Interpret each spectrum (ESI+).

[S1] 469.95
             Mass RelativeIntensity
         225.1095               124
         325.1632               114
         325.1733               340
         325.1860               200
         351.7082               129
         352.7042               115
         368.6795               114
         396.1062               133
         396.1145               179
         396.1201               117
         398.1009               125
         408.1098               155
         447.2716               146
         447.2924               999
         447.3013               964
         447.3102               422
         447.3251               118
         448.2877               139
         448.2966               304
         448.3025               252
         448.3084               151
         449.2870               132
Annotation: Reads as inorganic or metal-containing ion. This scan alone may not settle the call. Estimated probability 0.78. Retention time: 1882 s.

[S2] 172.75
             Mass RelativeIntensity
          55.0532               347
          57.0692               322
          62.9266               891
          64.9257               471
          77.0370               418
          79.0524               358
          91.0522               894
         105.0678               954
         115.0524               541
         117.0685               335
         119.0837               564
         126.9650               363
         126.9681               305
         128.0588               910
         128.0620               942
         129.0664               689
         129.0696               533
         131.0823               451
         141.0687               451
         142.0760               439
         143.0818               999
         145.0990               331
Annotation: Formula: undetermined. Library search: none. Retention time: 1882 s.

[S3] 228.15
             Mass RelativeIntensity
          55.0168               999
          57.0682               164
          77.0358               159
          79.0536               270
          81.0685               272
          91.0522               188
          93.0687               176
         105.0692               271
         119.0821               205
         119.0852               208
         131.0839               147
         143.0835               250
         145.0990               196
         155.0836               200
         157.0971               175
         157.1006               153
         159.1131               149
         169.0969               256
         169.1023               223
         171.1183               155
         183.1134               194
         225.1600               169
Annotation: Low-mass fragments fit 119.0852 C9H11+. Formula: undetermined. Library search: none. Retention time: 1882 s.

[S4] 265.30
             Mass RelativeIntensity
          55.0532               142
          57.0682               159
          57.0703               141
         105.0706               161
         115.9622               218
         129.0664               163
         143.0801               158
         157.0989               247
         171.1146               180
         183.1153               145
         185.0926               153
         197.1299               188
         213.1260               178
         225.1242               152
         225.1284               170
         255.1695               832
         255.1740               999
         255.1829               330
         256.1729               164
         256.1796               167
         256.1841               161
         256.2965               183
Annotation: Low-mass fragments fit 57.0703 C4H9+. Formula: undetermined. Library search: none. Retention time: 1883 s.

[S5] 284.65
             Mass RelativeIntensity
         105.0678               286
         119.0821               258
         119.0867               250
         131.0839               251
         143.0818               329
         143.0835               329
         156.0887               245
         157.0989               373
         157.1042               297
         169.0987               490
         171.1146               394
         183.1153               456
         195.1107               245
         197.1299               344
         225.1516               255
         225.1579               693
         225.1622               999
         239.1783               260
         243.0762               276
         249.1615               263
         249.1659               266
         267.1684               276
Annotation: Formula: undetermined. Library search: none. Retention time: 1883 s.

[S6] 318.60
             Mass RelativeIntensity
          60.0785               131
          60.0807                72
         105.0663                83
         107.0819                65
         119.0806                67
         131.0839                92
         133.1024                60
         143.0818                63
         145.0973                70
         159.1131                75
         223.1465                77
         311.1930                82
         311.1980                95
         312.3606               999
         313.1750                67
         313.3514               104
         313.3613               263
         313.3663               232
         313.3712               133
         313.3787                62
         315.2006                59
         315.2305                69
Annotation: Low-mass fragments fit 107.0819 C3H11N2O2+, 105.0663 C3H9N2O2+, 60.0807 C3H10N+. Formula: undetermined. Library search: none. Retention time: 1883 s.

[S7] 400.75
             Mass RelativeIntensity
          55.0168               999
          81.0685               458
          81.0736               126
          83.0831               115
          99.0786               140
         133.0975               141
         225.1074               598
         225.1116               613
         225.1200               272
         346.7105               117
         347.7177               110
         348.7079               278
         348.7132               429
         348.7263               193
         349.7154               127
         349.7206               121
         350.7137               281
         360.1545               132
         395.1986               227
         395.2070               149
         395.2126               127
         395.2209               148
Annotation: Reads as inorganic or metal-containing ion. This scan alone may not settle the call. Estimated probability 0.78. Retention time: 1883 s.

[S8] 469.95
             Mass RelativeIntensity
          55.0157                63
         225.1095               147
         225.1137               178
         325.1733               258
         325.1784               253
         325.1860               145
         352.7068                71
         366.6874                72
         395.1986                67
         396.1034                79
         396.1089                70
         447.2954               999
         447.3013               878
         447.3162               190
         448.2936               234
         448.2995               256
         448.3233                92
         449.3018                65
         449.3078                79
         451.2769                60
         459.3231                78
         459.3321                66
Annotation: Reads as inorganic or metal-containing ion. This scan alone may not settle the call. Estimated probability 0.78. Retention time: 1883 s.

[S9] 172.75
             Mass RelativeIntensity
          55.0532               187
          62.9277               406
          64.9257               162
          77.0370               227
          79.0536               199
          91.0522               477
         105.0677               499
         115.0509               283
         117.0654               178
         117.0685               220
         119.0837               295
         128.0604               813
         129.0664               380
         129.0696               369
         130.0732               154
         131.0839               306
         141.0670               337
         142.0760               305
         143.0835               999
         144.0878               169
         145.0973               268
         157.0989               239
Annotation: Formula: undetermined. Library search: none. Retention time: 1883 s.

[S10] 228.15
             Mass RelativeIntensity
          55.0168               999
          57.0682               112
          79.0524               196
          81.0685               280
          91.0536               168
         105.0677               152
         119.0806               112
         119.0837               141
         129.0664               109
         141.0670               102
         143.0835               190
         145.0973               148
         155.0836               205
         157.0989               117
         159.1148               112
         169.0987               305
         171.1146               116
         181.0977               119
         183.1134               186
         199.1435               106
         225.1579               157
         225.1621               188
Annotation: Formula: undetermined. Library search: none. Retention time: 1883 s.

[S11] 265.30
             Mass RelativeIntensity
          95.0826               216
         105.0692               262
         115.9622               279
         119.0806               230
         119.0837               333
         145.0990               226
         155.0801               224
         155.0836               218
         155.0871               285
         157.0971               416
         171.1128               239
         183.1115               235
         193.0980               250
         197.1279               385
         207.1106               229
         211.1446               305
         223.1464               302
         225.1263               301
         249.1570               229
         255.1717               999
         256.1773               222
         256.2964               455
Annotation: Formula: undetermined. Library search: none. Retention time: 1883 s.

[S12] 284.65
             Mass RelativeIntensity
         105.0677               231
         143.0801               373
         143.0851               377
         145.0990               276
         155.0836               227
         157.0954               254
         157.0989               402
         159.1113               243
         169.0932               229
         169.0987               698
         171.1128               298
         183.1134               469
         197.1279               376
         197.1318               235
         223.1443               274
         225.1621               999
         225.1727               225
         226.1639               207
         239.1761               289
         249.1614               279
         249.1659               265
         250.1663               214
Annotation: Formula: undetermined. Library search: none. Retention time: 1883 s.

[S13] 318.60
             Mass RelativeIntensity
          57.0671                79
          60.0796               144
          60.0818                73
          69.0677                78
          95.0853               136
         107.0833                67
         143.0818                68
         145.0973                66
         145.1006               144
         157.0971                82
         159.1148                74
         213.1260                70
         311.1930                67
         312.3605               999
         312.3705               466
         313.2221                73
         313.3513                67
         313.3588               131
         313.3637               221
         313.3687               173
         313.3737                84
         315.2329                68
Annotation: Low-mass fragments fit 95.0853 C7H11+. Formula: undetermined. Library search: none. Retention time: 1883 s.

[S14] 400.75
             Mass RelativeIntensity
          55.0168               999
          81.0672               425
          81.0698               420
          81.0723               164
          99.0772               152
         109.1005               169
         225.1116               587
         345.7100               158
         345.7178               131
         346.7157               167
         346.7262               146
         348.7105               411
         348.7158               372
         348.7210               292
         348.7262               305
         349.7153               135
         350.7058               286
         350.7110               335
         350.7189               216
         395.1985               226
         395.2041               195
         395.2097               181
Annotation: Reads as inorganic or metal-containing ion. This scan alone may not settle the call. Estimated probability 0.78. Retention time: 1883 s.

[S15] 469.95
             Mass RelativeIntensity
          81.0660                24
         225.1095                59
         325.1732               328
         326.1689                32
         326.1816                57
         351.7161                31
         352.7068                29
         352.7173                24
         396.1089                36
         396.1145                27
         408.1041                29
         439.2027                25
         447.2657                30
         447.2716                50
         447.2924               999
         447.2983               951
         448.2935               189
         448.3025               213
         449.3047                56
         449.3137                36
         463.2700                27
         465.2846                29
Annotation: Reads as inorganic or metal-containing ion. This scan alone may not settle the call. Estimated probability 0.78. Retention time: 1884 s.

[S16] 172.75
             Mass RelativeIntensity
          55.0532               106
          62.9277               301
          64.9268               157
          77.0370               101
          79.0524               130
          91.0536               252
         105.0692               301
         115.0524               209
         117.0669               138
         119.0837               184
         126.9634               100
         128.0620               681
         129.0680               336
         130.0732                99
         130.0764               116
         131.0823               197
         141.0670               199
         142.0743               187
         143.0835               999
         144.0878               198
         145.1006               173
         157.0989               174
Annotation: Formula: undetermined. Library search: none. Retention time: 1884 s.

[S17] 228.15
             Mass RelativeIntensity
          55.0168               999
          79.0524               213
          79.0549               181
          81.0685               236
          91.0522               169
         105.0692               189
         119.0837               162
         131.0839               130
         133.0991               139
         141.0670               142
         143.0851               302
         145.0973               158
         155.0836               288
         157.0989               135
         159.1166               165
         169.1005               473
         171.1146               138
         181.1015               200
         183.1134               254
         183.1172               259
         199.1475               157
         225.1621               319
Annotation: Low-mass fragments fit 159.1166 C12H15+. Formula: undetermined. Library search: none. Retention time: 1884 s.

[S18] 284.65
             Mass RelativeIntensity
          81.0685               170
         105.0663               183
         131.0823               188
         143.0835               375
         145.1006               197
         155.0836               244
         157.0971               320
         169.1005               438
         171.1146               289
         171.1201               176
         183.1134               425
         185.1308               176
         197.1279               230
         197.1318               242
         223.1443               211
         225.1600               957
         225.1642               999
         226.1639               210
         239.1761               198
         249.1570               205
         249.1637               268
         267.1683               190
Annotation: Formula: undetermined. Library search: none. Retention time: 1884 s.

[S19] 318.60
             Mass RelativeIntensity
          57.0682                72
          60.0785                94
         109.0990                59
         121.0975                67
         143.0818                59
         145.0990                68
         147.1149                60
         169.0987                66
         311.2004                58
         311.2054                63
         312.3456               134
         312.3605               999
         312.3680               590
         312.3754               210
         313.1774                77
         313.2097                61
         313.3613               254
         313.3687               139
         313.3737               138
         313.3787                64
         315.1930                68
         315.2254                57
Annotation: Formula: undetermined. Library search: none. Retention time: 1884 s.

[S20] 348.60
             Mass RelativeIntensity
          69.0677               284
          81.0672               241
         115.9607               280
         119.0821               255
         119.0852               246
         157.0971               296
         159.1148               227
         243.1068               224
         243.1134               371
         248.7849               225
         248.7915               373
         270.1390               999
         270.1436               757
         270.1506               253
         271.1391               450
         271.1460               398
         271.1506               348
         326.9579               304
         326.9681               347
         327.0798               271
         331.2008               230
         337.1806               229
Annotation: Low-mass fragments fit 119.0852 C9H11+. Formula: undetermined. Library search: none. Retention time: 1884 s.

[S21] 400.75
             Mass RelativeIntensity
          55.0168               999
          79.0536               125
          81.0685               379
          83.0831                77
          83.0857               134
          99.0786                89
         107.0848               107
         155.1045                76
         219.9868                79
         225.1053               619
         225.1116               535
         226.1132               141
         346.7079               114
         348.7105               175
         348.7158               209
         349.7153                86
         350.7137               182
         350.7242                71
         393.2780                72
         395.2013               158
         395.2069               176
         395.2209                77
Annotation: Reads as inorganic or metal-containing ion. This scan alone may not settle the call. Estimated probability 0.78. Retention time: 1884 s.

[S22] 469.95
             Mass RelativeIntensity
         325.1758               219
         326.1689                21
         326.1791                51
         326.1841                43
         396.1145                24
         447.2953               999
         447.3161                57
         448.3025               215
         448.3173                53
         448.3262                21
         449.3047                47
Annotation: Reads as inorganic or metal-containing ion. This scan alone may not settle the call. Estimated probability 0.78. Retention time: 1884 s.

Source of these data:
Organism listed for the study: Water
Material: river water passive sampler extract
Method: in-house method, reversed-phase LC-HRMS
Accession: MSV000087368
